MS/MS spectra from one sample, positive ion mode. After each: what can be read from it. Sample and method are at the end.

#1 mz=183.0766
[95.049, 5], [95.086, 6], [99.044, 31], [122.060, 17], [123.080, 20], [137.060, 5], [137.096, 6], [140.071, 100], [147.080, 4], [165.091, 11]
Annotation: Ion C8H11N2O3+, likely [M+H]+ of C8H10N2O3; structure open. It comes off at 4.3 min.
Assigned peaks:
  140.071 = C7H10NO2+ (HNCO lost)
  122.060 = C7H8NO+ (CH3NO2 lost)
  99.044 = C5H7O2+ (C3H4N2O lost)
  95.086 = C7H11+ (CN2O3 lost)
  95.049 = C6H7O+ (C2H4N2O2 lost)

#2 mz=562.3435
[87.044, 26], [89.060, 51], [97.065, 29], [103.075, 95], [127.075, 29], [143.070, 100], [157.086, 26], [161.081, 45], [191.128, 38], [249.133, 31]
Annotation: Tentative composition C24H52NO13+. The call may need more than this one scan. It comes off at 5.7 min.
Ranked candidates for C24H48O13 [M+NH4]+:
  COCCOCCOCCOCCOCCOCCOCCOCCOCCOCCOCCC(=O)O: 0.07
  COCCOCCOCCOCCOCCOCCOCCOCCOCCOCCOCC(=O)OC: 0.07
  COCCOCCOCCOCCOCCOCCOCCOCCOCCOCCOCCOC=O (in silico): 0.06
  none of these: 0.80
Assigned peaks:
  249.133 = C11H21O6+
  191.128 = C9H19O4+
  161.081 = C7H13O4+
  157.086 = C8H13O3+
  143.070 = C7H11O3+
  127.075 = C7H11O2+
  103.075 = C5H11O2+
  97.065 = C6H9O+
  89.060 = C4H9O2+
  87.044 = C4H7O2+

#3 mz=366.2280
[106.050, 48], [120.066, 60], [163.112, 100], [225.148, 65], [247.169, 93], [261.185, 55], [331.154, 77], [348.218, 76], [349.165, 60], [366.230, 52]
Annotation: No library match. No formula scored well. Precursor loses H2O to 348.218. Low-mass fragments fit 163.112 C11H15O+, 120.066 C4H10NO3+, 106.050 C3H8NO3+. It comes off at 6.0 min.

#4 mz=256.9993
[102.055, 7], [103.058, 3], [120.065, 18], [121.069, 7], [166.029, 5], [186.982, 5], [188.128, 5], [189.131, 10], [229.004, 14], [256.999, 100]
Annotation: The ion is C9H7Cl2N4O+. It comes off at 5.2 min.

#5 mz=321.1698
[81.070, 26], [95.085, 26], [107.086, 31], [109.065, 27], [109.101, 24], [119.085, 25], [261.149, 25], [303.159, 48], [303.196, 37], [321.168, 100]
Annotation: Tentative composition C18H25O5+. It comes off at 7.2 min.
Assigned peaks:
  321.168 = C18H25O5+ (precursor)
  303.159 = C18H23O4+ (H2O lost)
  261.149 = C16H21O3+ (C2H4O2 lost)
  119.085 = C9H11+
  109.101 = C8H13+
  109.065 = C7H9O+
  107.086 = C8H11+
  95.085 = C7H11+
  81.070 = C6H9+

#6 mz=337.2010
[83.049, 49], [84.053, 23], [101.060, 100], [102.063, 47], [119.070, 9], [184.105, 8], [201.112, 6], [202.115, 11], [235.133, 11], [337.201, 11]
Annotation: The ion is C19H29O5+. A better scan would help confirm this. It comes off at 7.3 min.
Assigned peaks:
  337.201 = C19H29O5+ (precursor)
  235.133 = C14H19O3+
  201.112 = C10H17O4+
  119.070 = C5H11O3+
  101.060 = C5H9O2+
  83.049 = C5H7O+

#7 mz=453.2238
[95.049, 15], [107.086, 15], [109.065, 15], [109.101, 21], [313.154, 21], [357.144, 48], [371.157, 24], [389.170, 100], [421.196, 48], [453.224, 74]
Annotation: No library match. Ranked ion formulas (unconfirmed): C22H33N2O8+ (score 0.54, explains 95%). Assuming C22H33N2O8+: peaks explained: 421.196 C21H29N2O7+, 389.170 C20H25N2O6+, 357.144 C19H21N2O5+, 109.101 C8H13+, 109.065 C7H9O+, 107.086 C8H11+, 95.049 C6H7O+. Precursor loses CH4O to 421.196. It comes off at 6.0 min.

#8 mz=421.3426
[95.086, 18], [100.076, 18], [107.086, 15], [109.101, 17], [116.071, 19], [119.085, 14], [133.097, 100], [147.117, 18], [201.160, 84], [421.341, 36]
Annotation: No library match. Ranked ion formulas (unconfirmed): C25H45N2O3+ (score 0.77, explains 93%). If right, neutral C25H44N2O3, [M+H]+. Assuming C25H45N2O3+: fragment formulas: 201.160 C10H21N2O2+, 147.117 C11H15+, 119.085 C9H11+, 116.071 C5H10NO2+, 109.101 C8H13+, 107.086 C8H11+, 100.076 C5H10NO+, 95.086 C7H11+. It comes off at 7.5 min.

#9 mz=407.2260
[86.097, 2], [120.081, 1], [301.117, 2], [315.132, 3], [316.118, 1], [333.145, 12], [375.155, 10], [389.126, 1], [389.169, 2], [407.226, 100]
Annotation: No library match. No formula scored well. Low-mass fragments fit 120.081 C8H10N+, 86.097 C5H12N+. It comes off at 4.5 min.

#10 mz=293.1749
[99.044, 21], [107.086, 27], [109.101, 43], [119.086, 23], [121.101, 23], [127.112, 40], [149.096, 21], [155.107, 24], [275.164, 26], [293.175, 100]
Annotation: The ion is C17H25O4+. A better scan would help confirm this. It comes off at 7.4 min.
Assigned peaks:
  293.175 = C17H25O4+ (precursor)
  275.164 = C17H23O3+ (H2O lost)
  155.107 = C9H15O2+
  149.096 = C10H13O+
  127.112 = C8H15O+
  119.086 = C9H11+
  109.101 = C8H13+
  107.086 = C8H11+
  99.044 = C5H7O2+

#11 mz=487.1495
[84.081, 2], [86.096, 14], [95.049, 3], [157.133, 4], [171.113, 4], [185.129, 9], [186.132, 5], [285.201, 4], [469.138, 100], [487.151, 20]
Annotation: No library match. Ranked ion formulas (unconfirmed): C27H23N2O7+ (score 0.67, explains 91%); C19H27N4O9S+ (score 0.14, explains 91%). If right, neutral C27H22N2O7, [M+H]+. Assuming C27H23N2O7+: fragment formulas: 469.138 C27H21N2O6+, 86.096 C5H12N+. Precursor loses H2O to 469.138. It comes off at 4.9 min.

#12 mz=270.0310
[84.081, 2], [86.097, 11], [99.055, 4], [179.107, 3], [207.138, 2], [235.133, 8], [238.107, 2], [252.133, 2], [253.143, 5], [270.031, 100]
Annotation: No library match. No formula scored well. Low-mass fragments fit 99.055 C4H7N2O+. It comes off at 5.2 min.

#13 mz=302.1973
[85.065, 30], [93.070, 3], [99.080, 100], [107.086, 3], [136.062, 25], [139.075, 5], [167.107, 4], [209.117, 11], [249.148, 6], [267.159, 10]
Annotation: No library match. Ranked ion formulas (unconfirmed): C15H28NO5+ (score 0.18, explains 85%). Low-mass fragments fit 136.062 C5H6N5+, 99.080 C6H11O+, 85.065 C5H9O+. Possible markers: 136.062 (protonated adenine). It comes off at 5.3 min.

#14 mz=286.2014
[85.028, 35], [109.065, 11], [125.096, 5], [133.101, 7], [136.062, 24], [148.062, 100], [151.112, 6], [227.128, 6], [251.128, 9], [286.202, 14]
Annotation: Tentative composition C15H28NO4+. It comes off at 5.8 min.

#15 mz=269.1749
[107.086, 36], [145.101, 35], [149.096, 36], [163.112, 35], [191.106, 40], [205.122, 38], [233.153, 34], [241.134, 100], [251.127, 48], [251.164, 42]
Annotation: Ion C15H25O4+, likely [M+H]+ of C15H24O4; structure open. It comes off at 5.5 min.
Assigned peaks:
  251.164 = C15H23O3+ (H2O lost)
  233.153 = C15H21O2+ (2 H2O lost)
  205.122 = C13H17O2+ (C2H8O2 lost)
  191.106 = C12H15O2+ (C3H10O2 lost)
  163.112 = C11H15O+
  149.096 = C10H13O+
  107.086 = C8H11+

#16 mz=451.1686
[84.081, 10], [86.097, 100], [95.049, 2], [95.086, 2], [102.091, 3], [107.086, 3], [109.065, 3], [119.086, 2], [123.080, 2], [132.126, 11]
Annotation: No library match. Ranked ion formulas (unconfirmed): C25H27N2O4S+ (score 0.77, explains 100%). If right, neutral C25H26N2O4S, [M+H]+. Assuming C25H27N2O4S+: peaks explained: 86.097 C5H12N+, 84.081 C5H10N+. It comes off at 6.9 min.

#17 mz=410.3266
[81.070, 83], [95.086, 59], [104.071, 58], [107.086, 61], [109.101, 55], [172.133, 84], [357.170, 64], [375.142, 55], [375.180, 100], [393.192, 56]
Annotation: Tentative composition C24H44NO4+. It comes off at 6.7 min.
Assigned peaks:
  172.133 = C9H18NO2+
  109.101 = C8H13+
  107.086 = C8H11+
  104.071 = C4H10NO2+
  95.086 = C7H11+
  81.070 = C6H9+

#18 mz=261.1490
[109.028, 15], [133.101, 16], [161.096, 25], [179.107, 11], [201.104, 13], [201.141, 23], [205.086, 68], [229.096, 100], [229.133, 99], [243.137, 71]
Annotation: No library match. No formula scored well. Precursor loses H2O to 243.137, C4H8 to 205.086. Low-mass fragments fit 109.028 C6H5O2+. It comes off at 4.4 min.

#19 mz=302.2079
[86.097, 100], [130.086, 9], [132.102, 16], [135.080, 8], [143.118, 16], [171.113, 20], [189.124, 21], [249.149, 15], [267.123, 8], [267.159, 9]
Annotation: Tentative composition C14H28N3O4+. It comes off at 4.3 min.
Ranked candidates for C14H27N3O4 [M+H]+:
  CC(C)CC(N)C(=O)NCC(=O)NC(CC(C)C)C(=O)O: 0.18
  Ile-Gly-Ile, CCC(C)C(N)C(=O)NCC(=O)NC(C(=O)O)C(C)CC: 0.06
  Ile-Gly-Leu, CCC(C)C(N)C(=O)NCC(=O)NC(CC(C)C)C(=O)O: 0.06
  Gly-Leu-Leu, CC(C)CC(NC(=O)C(CC(C)C)NC(=O)CN)C(=O)O: 0.05
  none of these: 0.65
Assigned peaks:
  189.124 = C8H17N2O3+
  171.113 = C8H15N2O2+
  143.118 = C7H15N2O+
  135.080 = C9H11O+
  132.102 = C6H14NO2+
  130.086 = C6H12NO2+
  86.097 = C5H12N+

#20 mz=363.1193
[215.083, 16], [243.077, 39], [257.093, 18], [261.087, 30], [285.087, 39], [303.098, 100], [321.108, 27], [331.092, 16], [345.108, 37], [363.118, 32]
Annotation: Tentative composition C17H19N2O7+. It comes off at 4.3 min.
Assigned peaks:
  363.118 = C17H19N2O7+ (precursor)
  345.108 = C17H17N2O6+ (H2O lost)
  331.092 = C16H15N2O6+ (CH4O lost)
  321.108 = C15H17N2O6+ (C2H2O lost)
  303.098 = C15H15N2O5+ (C2H4O2 lost)
  285.087 = C15H13N2O4+ (C2H6O3 lost)
  261.087 = C13H13N2O4+
  243.077 = C13H11N2O3+

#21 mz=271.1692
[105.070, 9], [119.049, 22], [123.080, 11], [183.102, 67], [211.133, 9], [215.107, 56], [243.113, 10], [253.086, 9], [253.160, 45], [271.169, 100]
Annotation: The ion is C18H23O2+. It comes off at 7.3 min.

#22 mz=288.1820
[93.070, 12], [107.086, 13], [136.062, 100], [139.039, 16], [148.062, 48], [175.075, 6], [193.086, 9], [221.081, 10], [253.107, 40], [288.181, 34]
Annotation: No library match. No formula scored well. Low-mass fragments fit 148.062 C6H6N5+, 136.062 C5H6N5+, 107.086 C8H11+, 93.070 C7H9+. Possible markers: 136.062 (protonated adenine). It comes off at 5.0 min.

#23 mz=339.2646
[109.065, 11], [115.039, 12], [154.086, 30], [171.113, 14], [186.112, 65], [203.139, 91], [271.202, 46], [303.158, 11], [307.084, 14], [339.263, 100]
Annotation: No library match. Ranked ion formulas (unconfirmed): C19H35N2O3+ (score 0.48, explains 87%). Precursor loses C5H8 to 271.202. Low-mass fragments fit 171.113 C8H15N2O2+, 154.086 C8H12NO2+, 115.039 C5H7O3+, 109.065 C7H9O+. It comes off at 5.7 min.

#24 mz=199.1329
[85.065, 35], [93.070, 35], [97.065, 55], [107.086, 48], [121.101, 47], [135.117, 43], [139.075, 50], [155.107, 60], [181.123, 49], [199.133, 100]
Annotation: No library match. No formula scored well. Precursor loses H2O to 181.123, CH2O2 + H2O to 135.117. Low-mass fragments fit 155.107 C9H15O2+, 135.117 C10H15+, 107.086 C8H11+, 97.065 C6H9O+, 93.070 C7H9+, 85.065 C5H9O+. It comes off at 5.2 min.

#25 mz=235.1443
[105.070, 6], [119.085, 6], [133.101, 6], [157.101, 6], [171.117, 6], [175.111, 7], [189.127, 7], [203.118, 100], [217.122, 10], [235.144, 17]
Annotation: Ion C13H19N2O2+, likely [M+H]+ of C13H18N2O2; structure open. It comes off at 5.6 min.
Assigned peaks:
  235.144 = C13H19N2O2+ (precursor)
  203.118 = C12H15N2O+ (CH4O lost)
  175.111 = C12H15O+ (CH4N2O lost)
  157.101 = C12H13+ (CH6N2O2 lost)
  119.085 = C9H11+
  105.070 = C8H9+

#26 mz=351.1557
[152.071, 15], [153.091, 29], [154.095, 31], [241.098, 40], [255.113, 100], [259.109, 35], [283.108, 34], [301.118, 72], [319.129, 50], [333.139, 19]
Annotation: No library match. No formula scored well. Precursor loses CH4O to 319.129. Low-mass fragments fit 152.071 C8H10NO2+. It comes off at 4.4 min.

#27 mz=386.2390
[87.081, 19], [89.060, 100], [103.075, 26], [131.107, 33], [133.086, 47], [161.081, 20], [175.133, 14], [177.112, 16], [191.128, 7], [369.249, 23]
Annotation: Tentative composition C16H36NO9+. The call may need more than this one scan. It comes off at 5.4 min.
Ranked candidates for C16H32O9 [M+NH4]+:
  COCCOCCOCCOCCOCCOCCOCCOC=O: 0.23
  none of these: 0.77
Assigned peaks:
  191.128 = C9H19O4+
  177.112 = C8H17O4+
  175.133 = C9H19O3+
  161.081 = C7H13O4+
  131.107 = C7H15O2+
  103.075 = C5H11O2+
  89.060 = C4H9O2+
  87.081 = C5H11O+

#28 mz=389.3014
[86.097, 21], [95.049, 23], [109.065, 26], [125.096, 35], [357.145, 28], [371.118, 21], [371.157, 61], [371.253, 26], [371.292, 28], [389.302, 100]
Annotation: Ion C20H41N2O5+, likely [M+H]+ of C20H40N2O5; structure open. A better scan would help confirm this. It comes off at 4.8 min.
Assigned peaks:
  389.302 = C20H41N2O5+ (precursor)
  125.096 = C8H13O+
  109.065 = C7H9O+
  95.049 = C6H7O+
  86.097 = C5H12N+

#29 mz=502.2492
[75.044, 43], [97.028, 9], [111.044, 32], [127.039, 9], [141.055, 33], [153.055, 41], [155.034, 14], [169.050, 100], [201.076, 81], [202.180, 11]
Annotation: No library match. Ranked ion formulas (unconfirmed): C24H42NO6P2+ (score 0.12, explains 100%). Low-mass fragments fit 169.050 C8H9O4+, 155.034 C7H7O4+, 153.055 C8H9O3+, 141.055 C7H9O3+, 127.039 C6H7O3+, 111.044 C6H7O2+, 97.028 C5H5O2+, 75.044 C3H7O2+. It comes off at 5.3 min.

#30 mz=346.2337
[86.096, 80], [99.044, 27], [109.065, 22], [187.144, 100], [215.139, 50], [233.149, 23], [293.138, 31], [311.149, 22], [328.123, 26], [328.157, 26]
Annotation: Tentative composition C16H32N3O5+. It comes off at 4.4 min.
Ranked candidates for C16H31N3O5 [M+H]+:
  Thr-Leu-Ile, CCC(C)C(NC(=O)C(CC(C)C)NC(=O)C(N)C(C)O)C(=O)O: 0.07
  Thr-Ile-Leu, CCC(C)C(NC(=O)C(N)C(C)O)C(=O)NC(CC(C)C)C(=O)O: 0.05
  Leu-Thr-Leu, CC(C)CC(N)C(=O)NC(C(=O)NC(CC(C)C)C(=O)O)C(C)O: 0.05
  Thr-Leu-Leu, CC(C)CC(NC(=O)C(CC(C)C)NC(=O)C(N)C(C)O)C(=O)O: 0.04
  none of these: 0.79
Assigned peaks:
  233.149 = C10H21N2O4+
  215.139 = C10H19N2O3+
  187.144 = C9H19N2O2+
  109.065 = C7H9O+
  99.044 = C5H7O2+
  86.096 = C5H12N+

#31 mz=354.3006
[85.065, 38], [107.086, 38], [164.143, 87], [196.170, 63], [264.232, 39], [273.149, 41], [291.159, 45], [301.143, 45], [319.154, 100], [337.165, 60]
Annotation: Tentative composition C21H40NO3+. It comes off at 6.6 min.
Assigned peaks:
  264.232 = C17H30NO+ (C4H10O2 lost)
  196.170 = C12H22NO+
  164.143 = C11H18N+
  107.086 = C8H11+
  85.065 = C5H9O+

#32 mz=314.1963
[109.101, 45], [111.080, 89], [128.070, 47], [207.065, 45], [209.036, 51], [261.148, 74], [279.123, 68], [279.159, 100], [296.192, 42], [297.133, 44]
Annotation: Tentative composition C16H28NO5+. It comes off at 6.1 min.
Assigned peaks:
  279.159 = C16H23O4+ (H2O + NH3 lost)
  261.148 = C16H21O3+ (2 H2O + NH3 lost)
  111.080 = C7H11O+
  109.101 = C8H13+

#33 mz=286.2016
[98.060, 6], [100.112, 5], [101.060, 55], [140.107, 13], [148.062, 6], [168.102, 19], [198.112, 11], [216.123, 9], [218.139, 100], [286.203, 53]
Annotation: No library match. Ranked ion formulas (unconfirmed): C15H28NO4+ (score 0.63, explains 72%). Assuming C15H28NO4+: fragments: 218.139 C10H20NO4+, 216.123 C10H18NO4+, 198.112 C10H16NO3+, 168.102 C9H14NO2+, 140.107 C8H14NO+, 101.060 C5H9O2+, 100.112 C6H14N+, 98.060 C5H8NO+. Precursor loses C5H8 to 218.139. It comes off at 4.5 min.

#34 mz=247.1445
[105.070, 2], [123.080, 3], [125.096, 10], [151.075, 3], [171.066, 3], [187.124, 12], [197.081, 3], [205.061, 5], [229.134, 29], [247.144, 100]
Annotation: Tentative composition C14H19N2O2+. It comes off at 4.6 min.
Assigned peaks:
  247.144 = C14H19N2O2+ (precursor)
  229.134 = C14H17N2O+ (H2O lost)
  187.124 = C12H15N2+ (C2H4O2 lost)
  151.075 = C9H11O2+ (C5H8N2 lost)
  125.096 = C8H13O+
  105.070 = C8H9+

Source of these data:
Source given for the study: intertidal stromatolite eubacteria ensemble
Acquired on: Q Exactive
Study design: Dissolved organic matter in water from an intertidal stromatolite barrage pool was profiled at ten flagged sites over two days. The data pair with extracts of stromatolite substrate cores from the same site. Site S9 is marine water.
Site: S7
Setting: stromatolite barrage pool
Method: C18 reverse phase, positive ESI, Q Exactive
Material: pool water (dissolved organic matter)
Study: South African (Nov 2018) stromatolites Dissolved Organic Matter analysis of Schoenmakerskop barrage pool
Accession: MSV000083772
